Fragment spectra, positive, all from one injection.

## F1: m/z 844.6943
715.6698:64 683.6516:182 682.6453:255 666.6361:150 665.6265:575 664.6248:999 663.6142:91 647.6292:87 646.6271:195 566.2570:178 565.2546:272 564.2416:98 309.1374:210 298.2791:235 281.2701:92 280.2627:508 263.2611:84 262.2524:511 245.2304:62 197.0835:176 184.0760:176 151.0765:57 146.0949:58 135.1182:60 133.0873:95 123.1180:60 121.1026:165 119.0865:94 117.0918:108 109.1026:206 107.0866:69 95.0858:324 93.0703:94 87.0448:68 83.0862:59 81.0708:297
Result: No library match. No confident formula. Neutral losses: C6H10O5 to 682.6453. By mass alone: 119.0865 C9H11+, 117.0918 C6H13O2+, 107.0866 C8H11+, 95.0858 C7H11+, 93.0703 C7H9+, 87.0448 C4H7O2+, 83.0862 C6H11+, 81.0708 C6H9+. Eluted at 6.0 min.

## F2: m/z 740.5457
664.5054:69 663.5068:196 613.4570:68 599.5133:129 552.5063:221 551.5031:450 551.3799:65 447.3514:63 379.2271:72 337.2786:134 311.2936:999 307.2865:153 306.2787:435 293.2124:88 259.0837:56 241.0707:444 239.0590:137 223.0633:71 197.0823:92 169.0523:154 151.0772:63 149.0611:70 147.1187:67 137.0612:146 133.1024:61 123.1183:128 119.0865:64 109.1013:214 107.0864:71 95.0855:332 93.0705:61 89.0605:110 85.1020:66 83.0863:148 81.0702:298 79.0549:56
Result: Tentative composition C38H79NO10P+. A better scan would help confirm this. Confidence 0.74. Eluted at 6.0 min.
Peak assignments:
- 79.0549 = C6H7+
- 81.0702 = C6H9+
- 83.0863 = C6H11+
- 85.1020 = C6H13+
- 93.0705 = C7H9+
- 95.0855 = C7H11+
- 107.0864 = C8H11+
- 109.1013 = C8H13+
- 119.0865 = C9H11+
- 169.0523 = C11H7NO+•
- 241.0707 = C11H13O6+
- 293.2124 = C18H29O3+
- 306.2787 = C20H36NO+
- 311.2936 = C20H39O2+
- 337.2786 = C24H35N+•
- 379.2271 = C25H31O3+
- 551.5031 = C35H67O4+
- 599.5133 = C36H72O4P+
- 613.4570 = C35H66O6P+

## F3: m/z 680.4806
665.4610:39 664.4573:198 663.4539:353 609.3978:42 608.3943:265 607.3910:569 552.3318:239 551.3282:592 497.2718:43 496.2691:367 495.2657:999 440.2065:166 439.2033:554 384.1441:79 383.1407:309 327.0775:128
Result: [M+NH4]+ of C42H63O4P, probably Tris(2,4-di-tert-butylphenyl)phosphate, CC(C)(C)c1ccc(OP(=O)(Oc2ccc(C(C)(C)C)cc2C(C)(C)C)Oc2ccc(C(C)(C)C)cc2C(C)(C)C)c(C(C)(C)C)c1. Class: Organic phosphoric acids and derivatives. Confidence 0.86. Eluted at 6.0 min.
Chance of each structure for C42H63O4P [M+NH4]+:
- Tris(2,4-di-tert-butylphenyl)phosphate, CC(C)(C)c1ccc(OP(=O)(Oc2ccc(C(C)(C)C)cc2C(C)(C)C)Oc2ccc(C(C)(C)C)cc2C(C)(C)C)c(C(C)(C)C)c1, p=0.86
- none of these, p=0.14
Peak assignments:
- 327.0775 = C18H16O4P+
- 383.1407 = C22H24O4P+
- 439.2033 = C26H32O4P+
- 495.2657 = C30H40O4P+
- 551.3282 = C34H48O4P+
- 607.3910 = C38H56O4P+ (loss of C4H11N)
- 663.4539 = C42H64O4P+ (loss of NH3)
- 664.4573 = C42H65O4P+•

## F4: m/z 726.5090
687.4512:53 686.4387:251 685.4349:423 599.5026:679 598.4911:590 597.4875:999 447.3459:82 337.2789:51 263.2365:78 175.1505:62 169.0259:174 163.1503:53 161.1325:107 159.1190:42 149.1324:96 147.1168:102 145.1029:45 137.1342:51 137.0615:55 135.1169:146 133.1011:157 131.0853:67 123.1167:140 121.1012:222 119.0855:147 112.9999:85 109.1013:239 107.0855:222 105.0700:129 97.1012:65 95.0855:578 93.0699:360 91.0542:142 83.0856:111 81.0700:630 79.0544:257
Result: Tentative composition C38H74NNaO8P+. Another ion of the same compound would help confirm this. Confidence 0.88. Eluted at 6.0 min.
Peak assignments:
- 79.0544 = C6H7+
- 81.0700 = C6H9+
- 83.0856 = C6H11+
- 91.0542 = C7H7+
- 93.0699 = C7H9+
- 95.0855 = C7H11+
- 97.1012 = C7H13+
- 105.0700 = C8H9+
- 107.0855 = C8H11+
- 109.1013 = C8H13+
- 119.0855 = C9H11+
- 121.1012 = C9H13+
- 123.1167 = C9H15+
- 131.0853 = C10H11+
- 133.1011 = C10H13+
- 135.1169 = C10H15+
- 147.1168 = C11H15+
- 149.1324 = C11H17+
- 161.1325 = C12H17+
- 263.2365 = C18H31O+
- 598.4911 = C33H70NNaO4P+
- 599.5026 = C37H68NaO4+

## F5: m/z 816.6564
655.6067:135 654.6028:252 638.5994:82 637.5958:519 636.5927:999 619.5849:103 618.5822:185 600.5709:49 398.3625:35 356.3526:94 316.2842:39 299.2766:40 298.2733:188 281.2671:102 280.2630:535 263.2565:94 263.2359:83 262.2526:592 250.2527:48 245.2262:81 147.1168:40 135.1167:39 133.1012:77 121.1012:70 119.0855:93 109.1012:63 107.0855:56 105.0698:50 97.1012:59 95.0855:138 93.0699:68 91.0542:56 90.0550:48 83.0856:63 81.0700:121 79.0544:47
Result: C46H90NO10+; most likely C46H89NO10 as [M+H]+. No structure assigned. Confidence 0.85. Eluted at 6.0 min.
Peak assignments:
- 79.0544 = C6H7+
- 81.0700 = C6H9+
- 83.0856 = C6H11+
- 90.0550 = C3H8NO2+
- 91.0542 = C7H7+
- 93.0699 = C7H9+
- 95.0855 = C7H11+
- 97.1012 = C7H13+
- 105.0698 = C8H9+
- 107.0855 = C8H11+
- 109.1012 = C8H13+
- 119.0855 = C9H11+
- 121.1012 = C9H13+
- 133.1012 = C10H13+
- 147.1168 = C11H15+
- 245.2262 = C18H29+
- 250.2527 = C17H32N+
- 262.2526 = C18H32N+
- 263.2359 = C18H31O+
- 280.2630 = C18H34NO+
- 298.2733 = C18H36NO2+
- 356.3526 = C22H46NO2+
- 618.5822 = C40H76NO3+
- 619.5849 = C44H75O+
- 636.5927 = C40H78NO4+
- 637.5958 = C44H77O2+
- 654.6028 = C40H80NO5+
- 655.6067 = C44H79O3+

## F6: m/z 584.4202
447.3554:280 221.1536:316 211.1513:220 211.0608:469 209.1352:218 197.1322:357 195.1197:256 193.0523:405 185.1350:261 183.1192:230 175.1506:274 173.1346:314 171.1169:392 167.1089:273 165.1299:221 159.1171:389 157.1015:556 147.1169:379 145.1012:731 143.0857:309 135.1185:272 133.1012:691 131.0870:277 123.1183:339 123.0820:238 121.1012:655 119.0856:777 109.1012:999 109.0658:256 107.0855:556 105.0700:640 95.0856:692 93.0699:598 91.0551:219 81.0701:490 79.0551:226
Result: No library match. No confident formula. By mass alone: 171.1169 C13H15+, 159.1171 C12H15+, 157.1015 C12H13+, 147.1169 C11H15+, 145.1012 C11H13+, 143.0857 C11H11+, 133.1012 C10H13+, 121.1012 C9H13+, 119.0856 C9H11+, 109.1012 C8H13+, 109.0658 C7H9O+, 107.0855 C8H11+, 105.0700 C8H9+, 95.0856 C7H11+, 93.0699 C7H9+, 91.0551 C7H7+, 81.0701 C6H9+, 79.0551 C6H7+. Eluted at 6.0 min.

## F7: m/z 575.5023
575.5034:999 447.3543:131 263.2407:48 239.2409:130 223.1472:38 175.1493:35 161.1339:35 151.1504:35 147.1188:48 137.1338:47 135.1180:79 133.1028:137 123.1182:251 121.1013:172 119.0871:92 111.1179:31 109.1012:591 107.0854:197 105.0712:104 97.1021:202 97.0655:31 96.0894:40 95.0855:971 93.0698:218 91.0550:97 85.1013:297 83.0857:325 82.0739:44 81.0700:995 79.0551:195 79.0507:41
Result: Tentative composition C37H67O4+. Eluted at 6.0 min.
Peak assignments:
- 79.0551 = C6H7+
- 81.0700 = C6H9+
- 83.0857 = C6H11+
- 85.1013 = C6H13+
- 91.0550 = C7H7+
- 93.0698 = C7H9+
- 95.0855 = C7H11+
- 97.1021 = C7H13+
- 107.0854 = C8H11+
- 109.1012 = C8H13+
- 121.1013 = C9H13+
- 575.5034 = precursor

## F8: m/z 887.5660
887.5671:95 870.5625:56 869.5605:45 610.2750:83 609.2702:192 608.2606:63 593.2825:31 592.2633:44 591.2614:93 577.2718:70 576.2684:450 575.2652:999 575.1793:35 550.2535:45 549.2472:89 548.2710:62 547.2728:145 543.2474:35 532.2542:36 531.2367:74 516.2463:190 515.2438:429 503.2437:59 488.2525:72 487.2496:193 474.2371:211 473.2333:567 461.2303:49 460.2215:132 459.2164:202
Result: Tentative composition C55H75N4O6+. Confidence 0.68. Eluted at 6.0 min.
Peak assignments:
- 460.2215 = C27H30N3O4+
- 461.2303 = C29H33O5+
- 547.2728 = C34H35N4O3+
- 549.2472 = C33H33N4O4+
- 575.2652 = C35H35N4O4+
- 591.2614 = C35H35N4O5+
- 609.2702 = C35H37N4O6+
- 869.5605 = C55H73N4O5+ (loss of H2O)
- 887.5671 = precursor

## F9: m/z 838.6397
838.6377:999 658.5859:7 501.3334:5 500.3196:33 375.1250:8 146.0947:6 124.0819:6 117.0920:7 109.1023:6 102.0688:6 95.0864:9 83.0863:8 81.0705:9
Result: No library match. No confident formula. By mass alone: 117.0920 C6H13O2+, 95.0864 C7H11+, 83.0863 C6H11+, 81.0705 C6H9+. Eluted at 6.0 min.

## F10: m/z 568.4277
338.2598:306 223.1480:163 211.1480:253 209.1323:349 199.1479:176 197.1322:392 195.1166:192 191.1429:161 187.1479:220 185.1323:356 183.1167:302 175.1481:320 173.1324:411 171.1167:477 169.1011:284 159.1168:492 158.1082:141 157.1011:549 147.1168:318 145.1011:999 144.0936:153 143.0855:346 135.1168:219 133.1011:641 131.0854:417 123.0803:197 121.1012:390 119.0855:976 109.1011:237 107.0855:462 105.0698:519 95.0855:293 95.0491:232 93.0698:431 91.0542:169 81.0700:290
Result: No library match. Ranked ion formulas (unconfirmed): C36H59NO2P+, score 0.08. By mass alone: 173.1324 C13H17+, 171.1167 C13H15+, 169.1011 C13H13+, 159.1168 C12H15+, 157.1011 C12H13+, 147.1168 C11H15+, 145.1011 C11H13+, 143.0855 C11H11+, 135.1168 C10H15+, 133.1011 C10H13+, 131.0854 C10H11+, 121.1012 C9H13+, 119.0855 C9H11+, 109.1011 C8H13+, 107.0855 C8H11+, 105.0698 C8H9+, 95.0855 C7H11+, 93.0698 C7H9+, 91.0542 C7H7+, 81.0700 C6H9+. Eluted at 6.0 min.

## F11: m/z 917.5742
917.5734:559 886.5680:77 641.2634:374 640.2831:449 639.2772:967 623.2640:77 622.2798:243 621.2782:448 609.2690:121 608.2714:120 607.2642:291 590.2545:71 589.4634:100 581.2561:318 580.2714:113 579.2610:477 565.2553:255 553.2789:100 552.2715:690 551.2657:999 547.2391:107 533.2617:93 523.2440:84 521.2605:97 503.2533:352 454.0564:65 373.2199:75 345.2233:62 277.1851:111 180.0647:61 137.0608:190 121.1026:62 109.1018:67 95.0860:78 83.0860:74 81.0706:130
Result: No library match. No confident formula. By mass alone: 137.0608 C8H9O2+, 109.1018 C8H13+, 95.0860 C7H11+, 83.0860 C6H11+, 81.0706 C6H9+. Eluted at 6.1 min.

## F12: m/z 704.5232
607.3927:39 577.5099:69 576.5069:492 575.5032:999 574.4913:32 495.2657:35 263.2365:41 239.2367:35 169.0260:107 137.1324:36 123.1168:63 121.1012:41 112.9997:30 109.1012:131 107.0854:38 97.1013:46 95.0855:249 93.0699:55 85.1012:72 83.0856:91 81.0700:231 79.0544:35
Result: Tentatively CCCCCC=CCC=CCCCCCCCC(=O)OC(COC(=O)CCCCCCCCCCCCCCC)COP(=O)(O)OC or a related isomer (C38H71O8P, [M+NH4]+). Class: Glycerophospholipids. Confidence 0.53. Eluted at 6.1 min.
Chance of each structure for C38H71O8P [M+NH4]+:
- CCCCCC=CCC=CCCCCCCCC(=O)OC(COC(=O)CCCCCCCCCCCCCCC)COP(=O)(O)OC, p=0.53
- CCCCCC=CCC=CCCCCCCCC(=O)OCC(COP(=O)(O)OC)OC(=O)CCCCCCCCCCCCCCC (in silico), p=0.04
- CCCCCC=CCCCCCCCC(=O)OCC(COP(=O)(O)OC)OC(=O)CCCCCCCC=CCCCCCCCCC, p=0.03
- none of these, p=0.40
Peak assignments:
- 81.0700 = C6H9+
- 83.0856 = C6H11+
- 85.1012 = C6H13+
- 93.0699 = C7H9+
- 95.0855 = C7H11+
- 97.1013 = C7H13+
- 109.1012 = C8H13+
- 121.1012 = C9H13+
- 123.1168 = C9H15+
- 169.0260 = C4H10O5P+
- 263.2365 = C18H31O+
- 575.5032 = C37H67O4+

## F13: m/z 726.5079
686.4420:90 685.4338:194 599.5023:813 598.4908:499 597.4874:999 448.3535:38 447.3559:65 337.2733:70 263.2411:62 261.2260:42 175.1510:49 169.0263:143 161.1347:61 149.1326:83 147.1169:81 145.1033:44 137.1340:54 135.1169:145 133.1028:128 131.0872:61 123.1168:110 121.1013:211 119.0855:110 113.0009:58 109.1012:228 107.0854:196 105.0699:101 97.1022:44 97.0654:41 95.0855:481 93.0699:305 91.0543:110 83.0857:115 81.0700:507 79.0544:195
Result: Tentatively CCC=CCC=CCC=CCCCCCCCC(=O)OC(COC(=O)CCCCCCCC=CCC=CCCCCC)COP(=O)(O)OC or a related isomer (C40H69O8P, [M+NH4]+). Class: Glycerophospholipids. Confidence 0.64. Eluted at 6.1 min.
Chance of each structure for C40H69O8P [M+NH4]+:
- CCC=CCC=CCC=CCCCCCCCC(=O)OC(COC(=O)CCCCCCCC=CCC=CCCCCC)COP(=O)(O)OC, p=0.64
- CCC=CCC=CCC=CCCCCCCCCCC(=O)OC(COC(=O)CCCCCCCC=CCC=CCCC)COP(=O)(O)OC, p=0.04
- none of these, p=0.32
Peak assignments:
- 79.0544 = C6H7+
- 81.0700 = C6H9+
- 83.0857 = C6H11+
- 91.0543 = C7H7+
- 93.0699 = C7H9+
- 95.0855 = C7H11+
- 97.0654 = C6H9O+
- 97.1022 = C7H13+
- 105.0699 = C8H9+
- 107.0854 = C8H11+
- 109.1012 = C8H13+
- 119.0855 = C9H11+
- 121.1013 = C9H13+
- 123.1168 = C9H15+
- 135.1169 = C10H15+
- 147.1169 = C11H15+
- 149.1326 = C11H17+
- 169.0263 = C4H10O5P+
- 337.2733 = C21H37O3+
- 599.5023 = C39H67O4+

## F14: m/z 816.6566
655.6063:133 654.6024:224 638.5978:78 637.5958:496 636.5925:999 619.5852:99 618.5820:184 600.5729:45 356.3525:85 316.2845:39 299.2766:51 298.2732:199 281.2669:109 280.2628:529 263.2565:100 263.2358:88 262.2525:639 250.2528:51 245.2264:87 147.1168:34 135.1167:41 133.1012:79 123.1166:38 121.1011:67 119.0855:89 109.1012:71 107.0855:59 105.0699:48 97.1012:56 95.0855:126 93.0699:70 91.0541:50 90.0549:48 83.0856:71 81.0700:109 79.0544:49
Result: C46H90NO10+; most likely C46H89NO10 as [M+H]+. No structure assigned. Confidence 0.85. Eluted at 6.1 min.
Peak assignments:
- 79.0544 = C6H7+
- 81.0700 = C6H9+
- 83.0856 = C6H11+
- 90.0549 = C3H8NO2+
- 91.0541 = C7H7+
- 93.0699 = C7H9+
- 95.0855 = C7H11+
- 97.1012 = C7H13+
- 105.0699 = C8H9+
- 107.0855 = C8H11+
- 109.1012 = C8H13+
- 119.0855 = C9H11+
- 121.1011 = C9H13+
- 133.1012 = C10H13+
- 135.1167 = C10H15+
- 245.2264 = C18H29+
- 250.2528 = C17H32N+
- 262.2525 = C18H32N+
- 263.2358 = C18H31O+
- 280.2628 = C18H34NO+
- 298.2732 = C18H36NO2+
- 356.3525 = C22H46NO2+
- 618.5820 = C40H76NO3+
- 619.5852 = C44H75O+
- 636.5925 = C40H78NO4+
- 654.6024 = C40H80NO5+
- 655.6063 = C44H79O3+

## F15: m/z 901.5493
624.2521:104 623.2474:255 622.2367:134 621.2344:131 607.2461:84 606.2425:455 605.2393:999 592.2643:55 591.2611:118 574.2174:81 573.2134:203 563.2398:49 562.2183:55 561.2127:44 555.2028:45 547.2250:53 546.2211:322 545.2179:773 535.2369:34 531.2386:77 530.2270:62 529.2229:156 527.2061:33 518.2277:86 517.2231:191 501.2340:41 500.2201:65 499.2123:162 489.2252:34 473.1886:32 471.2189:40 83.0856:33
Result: C55H73N4O7+; most likely C55H72N4O7 as [M+H]+. No structure assigned. A better scan would help confirm this. Confidence 0.75. Eluted at 6.1 min.
Chance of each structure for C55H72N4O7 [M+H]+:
- C=Cc1c(C)c2cc3nc(c4c5[nH]c(cc6nc(cc1[nH]2)C(C=O)=C6CC)c(C)c5C(=O)C4(O)C(=O)OC)C(CCC(=O)OCC=C(C)CCCC(C)CCCC(C)CCCC(C)C)C3C, p=0.18
- none of these, p=0.82
Peak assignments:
- 501.2340 = C25H33N4O7+
- 545.2179 = C33H29N4O4+
- 561.2127 = C33H29N4O5+
- 563.2398 = C36H35O6+
- 573.2134 = C34H29N4O5+
- 591.2611 = C35H35N4O5+
- 605.2393 = C35H33N4O6+
- 621.2344 = C35H33N4O7+
- 623.2474 = C35H35N4O7+

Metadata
Source: Zea mays
Instrument: Q-Exactive
Preparation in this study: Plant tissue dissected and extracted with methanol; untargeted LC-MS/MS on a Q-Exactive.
Treatment: untreated control
Extract: methanol
Material: corn plant tissue
Project: Corn-Bacillus Interaction V
MassIVE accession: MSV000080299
